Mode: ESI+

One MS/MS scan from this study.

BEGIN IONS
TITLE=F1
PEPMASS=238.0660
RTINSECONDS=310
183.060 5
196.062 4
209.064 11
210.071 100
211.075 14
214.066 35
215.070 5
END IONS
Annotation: Likely formula C15H8FNO ([M+H]+, ion C15H9FNO+).
Annotated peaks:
183.060 C13H8F+ (loss of C2HNO)
209.064 C14H8FN+•
210.071 C14H9FN+ (loss of CO)
Structure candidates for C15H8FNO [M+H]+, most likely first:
2-(2-fluoroethynyl)-4-(4-hydroxyphenyl)benzonitrile, N#Cc1ccc(-c2ccc(O)cc2)cc1C#CF: 0.11
3-fluoro-5H-indeno[1,2-b]indol-10-one, O=C1c2ccc(F)cc2-c2[nH]c3ccccc3c21: 0.04
other: 0.85
